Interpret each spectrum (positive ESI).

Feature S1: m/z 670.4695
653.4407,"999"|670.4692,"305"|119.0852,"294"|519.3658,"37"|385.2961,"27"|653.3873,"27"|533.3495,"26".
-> Fragment formulas: 653.4407 C40H61O7+, 119.0852 C9H11+. C40H64NO7+; most likely C40H60O7 as [M+NH4]+. No structure assigned. It comes off at 5.4 min.
Chance of each structure for C40H60O7 [M+NH4]+: CCCCCCCCCCCCCCCCCC(=O)OCC(O)C1OC(c2ccc(C)cc2)OC2COC(c3ccc(C)cc3)OC21, p=30% | CCCCCCCCCCCCCCCCCC(=O)OCC(O)C1OC(c2ccc(C)c(C)c2)OC2COC(c3ccccc3)OC21 (in silico), p=3% | CCCCCCCCCCCCCCCC(=O)OCC(O)C1OC(c2ccc(CC)cc2)OC2COC(c3ccc(CC)cc3)OC21 (in silico), p=3% | something else, p=64%

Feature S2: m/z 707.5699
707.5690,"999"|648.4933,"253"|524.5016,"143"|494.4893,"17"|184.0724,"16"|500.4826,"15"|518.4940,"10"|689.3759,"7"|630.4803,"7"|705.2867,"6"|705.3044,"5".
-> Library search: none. Formula candidates: C38H80N2O7P+ (86% of fragment height). Mass differences fit C3H9N to 648.4933. It comes off at 5.4 min.

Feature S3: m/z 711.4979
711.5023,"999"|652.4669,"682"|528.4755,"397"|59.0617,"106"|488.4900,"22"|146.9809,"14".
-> Ion formula probably C42H67N2O7+. Another ion of the same compound would help confirm this. It comes off at 5.4 min.

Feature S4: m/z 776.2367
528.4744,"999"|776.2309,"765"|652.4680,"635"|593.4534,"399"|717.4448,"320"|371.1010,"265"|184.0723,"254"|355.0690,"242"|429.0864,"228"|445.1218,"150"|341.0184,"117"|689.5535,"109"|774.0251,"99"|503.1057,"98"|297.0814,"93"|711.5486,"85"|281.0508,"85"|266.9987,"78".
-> Likely siloxane background ion. A better scan would help confirm this. It comes off at 5.6 min.

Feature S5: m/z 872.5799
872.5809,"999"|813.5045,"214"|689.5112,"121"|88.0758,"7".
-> Likely the lipid PC 40:6;O (C48H84NO9P, [M+Na]+). It comes off at 5.6 min.

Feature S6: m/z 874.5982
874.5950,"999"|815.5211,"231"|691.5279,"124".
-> Likely the lipid PC 40:5;O (C48H86NO9P, [M+Na]+). It comes off at 5.6 min.

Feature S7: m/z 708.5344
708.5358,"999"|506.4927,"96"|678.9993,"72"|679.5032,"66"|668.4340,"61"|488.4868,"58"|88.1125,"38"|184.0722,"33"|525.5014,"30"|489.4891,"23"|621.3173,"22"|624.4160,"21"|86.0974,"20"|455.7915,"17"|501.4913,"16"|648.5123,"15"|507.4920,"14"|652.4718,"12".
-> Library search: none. Formula: undetermined. Mass differences fit C4H8 to 652.4718, C2H4O2 to 648.5123. Small ions: 88.1125 C5H14N+, 86.0974 C5H12N+. It comes off at 5.6 min.

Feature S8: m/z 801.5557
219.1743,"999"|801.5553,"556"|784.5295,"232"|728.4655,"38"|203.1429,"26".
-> Tentatively Irganox 3114, CC(C)(C)c1cc(Cn2c(=O)n(Cc3cc(C(C)(C)C)c(O)c(C(C)(C)C)c3)c(=O)n(Cc3cc(C(C)(C)C)c(O)c(C(C)(C)C)c3)c2=O)cc(C(C)(C)C)c1O (C48H69N3O6, [M+NH4]+). Likely class: Benzene and substituted derivatives. It comes off at 5.6 min.
Chance of each structure for C48H69N3O6 [M+NH4]+: Irganox 3114, CC(C)(C)c1cc(Cn2c(=O)n(Cc3cc(C(C)(C)C)c(O)c(C(C)(C)C)c3)c(=O)n(Cc3cc(C(C)(C)C)c(O)c(C(C)(C)C)c3)c2=O)cc(C(C)(C)C)c1O, p=65% | something else, p=35%

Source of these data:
Species: Ovis aries
Material: plasma
Treatment: gestational BPA
Dose: medium
Title: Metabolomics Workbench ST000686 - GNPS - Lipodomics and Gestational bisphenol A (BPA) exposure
